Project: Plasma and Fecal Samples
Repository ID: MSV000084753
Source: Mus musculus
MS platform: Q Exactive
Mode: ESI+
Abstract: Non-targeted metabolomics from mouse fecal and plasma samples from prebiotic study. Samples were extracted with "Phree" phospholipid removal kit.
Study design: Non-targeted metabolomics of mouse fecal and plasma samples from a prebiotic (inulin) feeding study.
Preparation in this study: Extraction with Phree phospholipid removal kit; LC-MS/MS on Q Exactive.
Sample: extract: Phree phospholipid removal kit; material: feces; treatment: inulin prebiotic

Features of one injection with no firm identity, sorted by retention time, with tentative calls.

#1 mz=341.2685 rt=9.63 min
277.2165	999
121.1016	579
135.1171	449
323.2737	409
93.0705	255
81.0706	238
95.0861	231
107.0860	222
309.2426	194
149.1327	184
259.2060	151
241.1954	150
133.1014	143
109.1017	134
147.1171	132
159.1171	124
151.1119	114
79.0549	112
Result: Likely formula C20H36O4 ([M+H]+, ion C20H37O4+). Estimated probability 0.83.
Possible structures for C20H36O4 [M+H]+ (probability): dimethyl (E)-octadec-9-enedioate, COC(=O)CCCCCCCC=CCCCCCCCC(=O)OC, p=0.34; not listed, p=0.66
Peak formulas, by exact mass: 79.0549 C6H7+; 81.0706 C6H9+; 93.0705 C7H9+; 95.0861 C7H11+; 107.0860 C8H11+; 109.1017 C8H13+; 121.1016 C9H13+; 133.1014 C10H13+; 135.1171 C10H15+; 147.1171 C11H15+ (C9H22O4 lost); 149.1327 C11H17+ (C9H20O4 lost); 151.1119 C10H15O+ (C10H22O3 lost); 159.1171 C12H15+ (C8H22O4 lost); 241.1954 C18H25+ (C2H12O4 lost); 259.2060 C18H27O+ (C2H10O3 lost); 277.2165 C18H29O2+ (C2H8O2 lost); 309.2426 C19H33O3+ (CH4O lost)

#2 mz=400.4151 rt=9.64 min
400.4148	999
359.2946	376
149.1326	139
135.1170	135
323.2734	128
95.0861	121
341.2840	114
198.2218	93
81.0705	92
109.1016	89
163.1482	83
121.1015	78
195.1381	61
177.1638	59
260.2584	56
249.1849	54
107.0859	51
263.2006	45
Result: Low-mass fragments fit 163.1482 C12H19+, 149.1326 C11H17+, 135.1170 C10H15+, 121.1015 C9H13+, 109.1016 C8H13+, 107.0859 C8H11+, 95.0861 C7H11+, 81.0705 C6H9+.

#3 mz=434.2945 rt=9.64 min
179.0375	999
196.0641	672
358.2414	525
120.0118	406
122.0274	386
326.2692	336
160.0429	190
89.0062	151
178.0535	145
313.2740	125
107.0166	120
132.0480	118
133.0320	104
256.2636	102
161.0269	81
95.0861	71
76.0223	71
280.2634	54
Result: Tentatively CCCCCCCCCCCCCCCC(=O)NC(CSCC(O)CO)C(=O)O or a related isomer (C22H43NO5S, [M+H]+). Likely class: Carboxylic acids and derivatives. Estimated probability 0.51.
Possible structures for C22H43NO5S [M+H]+ (probability): CCCCCCCCCCCCCCCC(=O)NC(CSCC(O)CO)C(=O)O, p=0.51; CCCCCCCCCCCCCCCC(=O)NC(CSC(CO)CO)C(=O)O, p=0.09; not listed, p=0.40
Peak formulas, by exact mass: 76.0223 C2H6NS+; 89.0062 C3H5OS+; 95.0861 C7H11+; 107.0166 C3H7O2S+; 120.0118 C3H6NO2S+; 122.0274 C3H8NO2S+; 132.0480 C5H10NOS+; 133.0320 C5H9O2S+; 160.0429 C6H10NO2S+; 161.0269 C6H9O3S+; 178.0535 C6H12NO3S+; 179.0375 C6H11O4S+; 196.0641 C6H14NO4S+; 256.2636 C16H34NO+ (C6H10O4S lost); 280.2634 C18H34NO+ (C4H10O4S lost); 313.2740 C19H37O3+ (C3H7NO2S lost); 326.2692 C19H36NO3+ (C3H8O2S lost); 358.2414 C19H36NO3S+ (C3H8O2 lost)

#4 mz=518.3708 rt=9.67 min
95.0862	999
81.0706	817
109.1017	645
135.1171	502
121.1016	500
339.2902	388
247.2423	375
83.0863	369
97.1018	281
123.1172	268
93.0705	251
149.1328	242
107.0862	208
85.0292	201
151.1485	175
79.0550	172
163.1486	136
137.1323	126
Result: Low-mass fragments fit 163.1486 C12H19+, 151.1485 C11H19+, 149.1328 C11H17+, 137.1323 C10H17+, 135.1171 C10H15+, 123.1172 C9H15+, 121.1016 C9H13+, 109.1017 C8H13+, 107.0862 C8H11+, 97.1018 C7H13+, 95.0862 C7H11+, 93.0705 C7H9+, 85.0292 C4H5O2+, 83.0863 C6H11+, 81.0706 C6H9+, 79.0550 C6H7+. Candidate ion formulas, none certain: C27H52NO8+ 0.32.

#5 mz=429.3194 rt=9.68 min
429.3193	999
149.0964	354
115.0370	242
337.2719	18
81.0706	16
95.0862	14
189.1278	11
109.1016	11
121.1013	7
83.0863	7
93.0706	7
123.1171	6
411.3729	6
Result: Likely formula C22H46O6 ([M+Na]+, ion C22H46NaO6+). Estimated probability 0.74.
Peak formulas, by exact mass: 81.0706 C6H9+; 115.0370 C3H8NaO3+; 149.0964 C10H13O+; 337.2719 C19H38NaO3+ (C3H8O3 lost); 429.3193 C22H46NaO6+ (precursor)

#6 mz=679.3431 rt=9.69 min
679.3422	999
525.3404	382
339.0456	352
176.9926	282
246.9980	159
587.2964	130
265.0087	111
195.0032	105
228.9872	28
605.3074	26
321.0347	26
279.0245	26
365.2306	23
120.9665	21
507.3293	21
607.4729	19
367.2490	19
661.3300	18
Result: Best ion formula, uncertain: C30H57NaO13P+. Estimated probability 0.51.
Peak formulas, by exact mass: 176.9926 C3H7NaO5P+; 195.0032 C3H9NaO6P+; 228.9872 C6H7NaO6P+; 246.9980 C6H9NaO7P+; 265.0087 C6H11NaO8P+; 279.0245 C7H13NaO8P+; 365.2306 C19H34NaO5+; 367.2490 C21H35O5+; 507.3293 C27H48NaO7+ (C3H9O6P lost); 525.3404 C27H50NaO8+ (C3H7O5P lost); 679.3422 C30H57NaO13P+ (precursor)

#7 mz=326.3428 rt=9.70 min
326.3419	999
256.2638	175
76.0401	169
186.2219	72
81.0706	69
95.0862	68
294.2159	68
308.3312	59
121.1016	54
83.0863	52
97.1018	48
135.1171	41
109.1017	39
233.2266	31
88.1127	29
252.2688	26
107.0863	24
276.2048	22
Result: Likely formula C21H43NO ([M+H]+, ion C21H44NO+). Estimated probability 0.83.
Peak formulas, by exact mass: 81.0706 C6H9+; 83.0863 C6H11+; 88.1127 C5H14N+; 95.0862 C7H11+; 97.1018 C7H13+; 107.0863 C8H11+; 109.1017 C8H13+; 121.1016 C9H13+; 135.1171 C10H15+ (C11H29NO lost); 186.2219 C12H28N+ (C9H16O lost); 252.2688 C17H34N+ (C4H10O lost); 256.2638 C16H34NO+ (C5H10 lost); 308.3312 C21H42N+ (H2O lost); 326.3419 C21H44NO+ (precursor)

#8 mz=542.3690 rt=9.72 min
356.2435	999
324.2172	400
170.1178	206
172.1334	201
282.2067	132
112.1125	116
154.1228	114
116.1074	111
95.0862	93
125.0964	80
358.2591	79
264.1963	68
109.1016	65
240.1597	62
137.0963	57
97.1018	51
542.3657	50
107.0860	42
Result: Candidate ion formulas, none certain: C29H52NO8+ 0.79. If C29H52NO8+: main product ions: 358.2591 C19H36NO5+, 356.2435 C19H34NO5+, 324.2172 C18H30NO4+, 282.2067 C16H28NO3+, 264.1963 C16H26NO2+, 240.1597 C13H22NO3+, 172.1334 C9H18NO2+, 170.1178 C9H16NO2+, 154.1228 C9H16NO+, 137.0963 C9H13O+, 125.0964 C8H13O+, 116.1074 C6H14NO+, 112.1125 C7H14N+, 109.1016 C8H13+, 107.0860 C8H11+, 97.1018 C7H13+, 95.0862 C7H11+.

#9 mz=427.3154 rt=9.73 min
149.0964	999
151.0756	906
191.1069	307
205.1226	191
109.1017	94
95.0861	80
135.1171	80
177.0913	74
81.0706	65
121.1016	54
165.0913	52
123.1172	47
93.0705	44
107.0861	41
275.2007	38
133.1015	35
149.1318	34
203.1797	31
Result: Low-mass fragments fit 149.0964 C10H13O+, 135.1171 C10H15+, 121.1016 C9H13+, 109.1017 C8H13+, 95.0861 C7H11+, 81.0706 C6H9+.

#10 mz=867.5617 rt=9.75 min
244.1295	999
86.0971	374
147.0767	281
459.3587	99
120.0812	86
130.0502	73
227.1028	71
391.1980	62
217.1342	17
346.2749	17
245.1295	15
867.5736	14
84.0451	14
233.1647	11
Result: Low-mass fragments fit 147.0767 C5H11N2O3+, 130.0502 C5H8NO3+, 120.0812 C8H10N+, 86.0971 C5H12N+. Commonly read as 86.0971 (leucine or isoleucine immonium), though other structures fit.

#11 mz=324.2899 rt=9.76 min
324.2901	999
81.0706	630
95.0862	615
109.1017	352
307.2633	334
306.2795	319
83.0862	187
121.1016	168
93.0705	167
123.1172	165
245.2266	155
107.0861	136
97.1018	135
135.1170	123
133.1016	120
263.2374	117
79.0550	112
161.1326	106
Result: Likely formula C20H37NO2 ([M+H]+, ion C20H38NO2+). Estimated probability 0.96.
Peak formulas, by exact mass: 79.0550 C6H7+; 81.0706 C6H9+; 83.0862 C6H11+; 93.0705 C7H9+; 95.0862 C7H11+; 97.1018 C7H13+; 107.0861 C8H11+; 109.1017 C8H13+; 121.1016 C9H13+; 123.1172 C9H15+; 133.1016 C10H13+ (C10H25NO2 lost); 135.1170 C10H15+ (C10H23NO2 lost); 161.1326 C12H17+ (C8H21NO2 lost); 245.2266 C18H29+ (C2H9NO2 lost); 263.2374 C18H31O+ (C2H7NO lost); 306.2795 C20H36NO+ (H2O lost); 307.2633 C20H35O2+ (NH3 lost); 324.2901 C20H38NO2+ (precursor)

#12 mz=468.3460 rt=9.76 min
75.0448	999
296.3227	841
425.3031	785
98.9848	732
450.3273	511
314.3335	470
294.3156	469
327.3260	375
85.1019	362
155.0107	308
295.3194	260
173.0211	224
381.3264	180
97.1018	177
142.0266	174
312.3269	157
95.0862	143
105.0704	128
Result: A weak lead: LPE O-18:0, C23H50NO6P, [M+H]+. Estimated probability 0.63.
Peak formulas, by exact mass: 75.0448 C3H7O2+; 85.1019 C6H13+; 95.0862 C7H11+; 97.1018 C7H13+; 98.9848 H4O4P+; 105.0704 C8H9+; 142.0266 C2H9NO4P+; 155.0107 C3H8O5P+; 173.0211 C3H10O6P+; 294.3156 C20H40N+ (C3H11O6P lost); 312.3269 C20H42NO+ (C3H9O5P lost); 327.3260 C21H43O2+ (C2H8NO4P lost); 425.3031 C21H46O6P+ (C2H5N lost)

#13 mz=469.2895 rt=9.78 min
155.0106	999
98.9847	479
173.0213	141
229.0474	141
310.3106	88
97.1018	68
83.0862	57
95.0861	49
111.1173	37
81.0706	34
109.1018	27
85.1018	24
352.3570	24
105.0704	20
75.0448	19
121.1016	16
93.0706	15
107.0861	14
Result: A weak lead: LPG O-16:1, C22H45O8P, [M+H]+. Estimated probability 0.68.
Peak formulas, by exact mass: 83.0862 C6H11+; 95.0861 C7H11+; 97.1018 C7H13+; 98.9847 H4O4P+; 155.0106 C3H8O5P+; 173.0213 C3H10O6P+; 229.0474 C6H14O7P+

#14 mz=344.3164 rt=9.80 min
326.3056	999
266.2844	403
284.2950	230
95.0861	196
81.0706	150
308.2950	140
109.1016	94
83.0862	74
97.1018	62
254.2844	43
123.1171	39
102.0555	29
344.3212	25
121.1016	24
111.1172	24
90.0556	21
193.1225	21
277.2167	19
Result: Probably Cer 20:0;O2, C20H41NO3, as [M+H]+. Estimated probability 0.87.
Peak formulas, by exact mass: 81.0706 C6H9+; 83.0862 C6H11+; 95.0861 C7H11+; 97.1018 C7H13+; 109.1016 C8H13+; 254.2844 C17H36N+ (C3H6O3 lost); 266.2844 C18H36N+ (C2H6O3 lost); 284.2950 C18H38NO+ (C2H4O2 lost); 308.2950 C20H38NO+ (2 H2O lost); 326.3056 C20H40NO2+ (H2O lost)

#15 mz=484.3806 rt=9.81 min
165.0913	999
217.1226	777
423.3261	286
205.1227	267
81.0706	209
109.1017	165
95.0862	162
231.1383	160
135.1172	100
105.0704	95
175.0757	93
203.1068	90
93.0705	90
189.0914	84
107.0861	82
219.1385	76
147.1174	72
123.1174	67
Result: Best ion formula, uncertain: C31H50NO3+. Estimated probability 0.67.
Peak formulas, by exact mass: 81.0706 C6H9+; 93.0705 C7H9+; 95.0862 C7H11+; 105.0704 C8H9+; 107.0861 C8H11+; 109.1017 C8H13+; 123.1174 C9H15+; 135.1172 C10H15+; 147.1174 C11H15+; 165.0913 C10H13O2+; 175.0757 C11H11O2+; 189.0914 C12H13O2+; 203.1068 C13H15O2+; 205.1227 C13H17O2+; 217.1226 C14H17O2+; 219.1385 C14H19O2+; 231.1383 C15H19O2+; 423.3261 C29H43O2+ (C2H7NO lost)

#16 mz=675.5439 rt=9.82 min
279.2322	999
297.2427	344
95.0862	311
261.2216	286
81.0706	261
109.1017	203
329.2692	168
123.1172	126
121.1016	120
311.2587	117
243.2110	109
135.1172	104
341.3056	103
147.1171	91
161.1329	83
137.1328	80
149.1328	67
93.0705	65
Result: Low-mass fragments fit 161.1329 C12H17+, 149.1328 C11H17+, 147.1171 C11H15+, 137.1328 C10H17+, 135.1172 C10H15+, 123.1172 C9H15+, 121.1016 C9H13+, 109.1017 C8H13+, 95.0862 C7H11+, 93.0705 C7H9+, 81.0706 C6H9+. Candidate ion formulas, none certain: C37H76N2O6P+ 0.25.

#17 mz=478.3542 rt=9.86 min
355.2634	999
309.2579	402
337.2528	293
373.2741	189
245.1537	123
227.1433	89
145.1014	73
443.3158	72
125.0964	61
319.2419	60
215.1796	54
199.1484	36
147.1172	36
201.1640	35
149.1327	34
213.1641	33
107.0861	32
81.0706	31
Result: The ion is C28H48NO5+. Some main peaks are unassigned, so the spectrum may be mixed.

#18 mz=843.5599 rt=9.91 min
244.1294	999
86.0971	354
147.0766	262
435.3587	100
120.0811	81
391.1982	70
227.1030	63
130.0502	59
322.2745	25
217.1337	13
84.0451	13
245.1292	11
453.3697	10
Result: Best ion formula, uncertain: C45H75N6O9+. Likely class: Polypeptides. Estimated probability 0.79.
Peak formulas, by exact mass: 86.0971 C5H12N+; 120.0811 C8H10N+; 130.0502 C5H8NO3+; 147.0766 C5H11N2O3+; 227.1030 C10H15N2O4+; 244.1294 C10H18N3O4+; 435.3587 C26H47N2O3+

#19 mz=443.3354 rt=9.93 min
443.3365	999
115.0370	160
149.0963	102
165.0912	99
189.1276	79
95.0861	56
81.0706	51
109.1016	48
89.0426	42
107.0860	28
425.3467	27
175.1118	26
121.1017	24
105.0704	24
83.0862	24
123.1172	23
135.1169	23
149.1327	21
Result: Low-mass fragments fit 149.1327 C11H17+, 149.0963 C10H13O+, 135.1169 C10H15+, 123.1172 C9H15+, 121.1017 C9H13+, 109.1016 C8H13+, 107.0860 C8H11+, 105.0704 C8H9+, 95.0861 C7H11+, 83.0862 C6H11+, 81.0706 C6H9+.

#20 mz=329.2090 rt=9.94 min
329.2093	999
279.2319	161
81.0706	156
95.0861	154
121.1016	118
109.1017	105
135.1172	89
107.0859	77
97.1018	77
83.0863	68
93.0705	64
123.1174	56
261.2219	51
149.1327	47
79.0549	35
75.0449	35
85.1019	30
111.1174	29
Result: The ion is C19H30NaO3+. This ion alone may not settle the call. Estimated probability 0.93.
Peak formulas, by exact mass: 75.0449 C3H7O2+; 79.0549 C6H7+; 81.0706 C6H9+; 83.0863 C6H11+; 85.1019 C6H13+; 93.0705 C7H9+; 95.0861 C7H11+; 97.1018 C7H13+; 107.0859 C8H11+; 109.1017 C8H13+; 111.1174 C8H15+; 121.1016 C9H13+; 123.1174 C9H15+; 135.1172 C10H15+ (C9H15NaO3 lost); 149.1327 C11H17+ (C8H13NaO3 lost); 261.2219 C18H29O+ (CHNaO2 lost); 329.2093 C19H30NaO3+ (precursor)

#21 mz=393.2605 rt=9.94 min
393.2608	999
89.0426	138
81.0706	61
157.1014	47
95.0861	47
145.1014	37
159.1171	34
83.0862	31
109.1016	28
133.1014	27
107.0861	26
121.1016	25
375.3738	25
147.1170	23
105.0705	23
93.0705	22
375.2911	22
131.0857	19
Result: Likely formula C21H38O5 ([M+Na]+, ion C21H38NaO5+). This ion alone may not settle the call. Estimated probability 0.82.
Peak formulas, by exact mass: 81.0706 C6H9+; 83.0862 C6H11+; 93.0705 C7H9+; 95.0861 C7H11+; 105.0705 C8H9+; 107.0861 C8H11+; 109.1016 C8H13+; 121.1016 C9H13+; 131.0857 C10H11+; 133.1014 C10H13+; 145.1014 C11H13+; 147.1170 C11H15+; 157.1014 C12H13+; 159.1171 C12H15+; 393.2608 C21H38NaO5+ (precursor)

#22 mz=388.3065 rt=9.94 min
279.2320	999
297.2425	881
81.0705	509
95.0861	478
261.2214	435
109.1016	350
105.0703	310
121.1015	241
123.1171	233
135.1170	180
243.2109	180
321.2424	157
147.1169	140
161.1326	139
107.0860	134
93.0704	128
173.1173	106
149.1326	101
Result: Likely formula C21H38O5 ([M+NH4]+, ion C21H42NO5+). This scan alone may not settle the call. Estimated probability 0.90.
Possible structures for C21H38O5 [M+NH4]+ (probability): CCCCCCC(CC1OC1CCCCCCCC(=O)OC)OC(C)=O, p=0.13; not listed, p=0.87
Peak formulas, by exact mass: 81.0705 C6H9+; 93.0704 C7H9+; 95.0861 C7H11+; 105.0703 C8H9+; 107.0860 C8H11+; 109.1016 C8H13+; 121.1015 C9H13+; 123.1171 C9H15+; 135.1170 C10H15+; 147.1169 C11H15+; 149.1326 C11H17+; 161.1326 C12H17+; 173.1173 C9H17O3+; 243.2109 C18H27+ (C3H15NO5 lost); 261.2214 C18H29O+ (C3H13NO4 lost); 279.2320 C18H31O2+ (C3H11NO3 lost); 297.2425 C18H33O3+ (C3H9NO2 lost); 321.2424 C20H33O3+ (CH9NO2 lost)

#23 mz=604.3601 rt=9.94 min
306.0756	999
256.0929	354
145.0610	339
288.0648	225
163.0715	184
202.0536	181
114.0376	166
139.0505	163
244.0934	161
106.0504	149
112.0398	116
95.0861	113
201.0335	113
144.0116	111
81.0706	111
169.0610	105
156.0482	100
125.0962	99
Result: Low-mass fragments fit 169.0610 C7H9N2O3+, 145.0610 C5H9N2O3+, 139.0505 C6H7N2O2+, 112.0398 C5H6NO2+, 106.0504 C3H8NO3+, 95.0861 C7H11+, 81.0706 C6H9+.

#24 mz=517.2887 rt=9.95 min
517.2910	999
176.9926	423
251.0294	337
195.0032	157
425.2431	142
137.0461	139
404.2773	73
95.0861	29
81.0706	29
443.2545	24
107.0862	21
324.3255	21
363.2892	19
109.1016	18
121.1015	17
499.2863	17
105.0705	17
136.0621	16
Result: A weak lead: LPG O-18:2, C24H47O8P, [M+Na]+. Estimated probability 0.63.
Peak formulas, by exact mass: 81.0706 C6H9+; 95.0861 C7H11+; 107.0862 C8H11+; 109.1016 C8H13+; 121.1015 C9H13+; 176.9926 C3H7NaO5P+; 195.0032 C3H9NaO6P+; 251.0294 C6H13NaO7P+; 425.2431 C21H39NaO5P+ (C3H8O3 lost); 443.2545 C21H41NaO6P+ (C3H6O2 lost); 517.2910 C24H47NaO8P+ (precursor)

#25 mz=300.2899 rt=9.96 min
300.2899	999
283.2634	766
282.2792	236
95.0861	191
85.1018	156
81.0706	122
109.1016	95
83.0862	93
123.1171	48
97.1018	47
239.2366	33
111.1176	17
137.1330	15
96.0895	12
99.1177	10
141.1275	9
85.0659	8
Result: [M+H]+ of C18H37NO2; probably Palmitoylethanolamide, CCCCCCCCCCCCCCCC(=O)NCCO or a near isomer. Likely class: Organonitrogen compounds. Estimated probability 0.76.
Possible structures for C18H37NO2 [M+H]+ (probability): Palmitoylethanolamide, CCCCCCCCCCCCCCCC(=O)NCCO, p=0.76; 2-aminoethyl hexadecanoate, CCCCCCCCCCCCCCCC(=O)OCCN, p=0.04; not listed, p=0.20
Peak formulas, by exact mass: 81.0706 C6H9+; 83.0862 C6H11+; 85.1018 C6H13+; 95.0861 C7H11+; 97.1018 C7H13+; 109.1016 C8H13+ (C10H25NO2 lost); 123.1171 C9H15+ (C9H23NO2 lost); 239.2366 C16H31O+ (C2H7NO lost); 282.2792 C18H36NO+ (H2O lost); 283.2634 C18H35O2+ (NH3 lost); 300.2899 C18H38NO2+ (precursor)
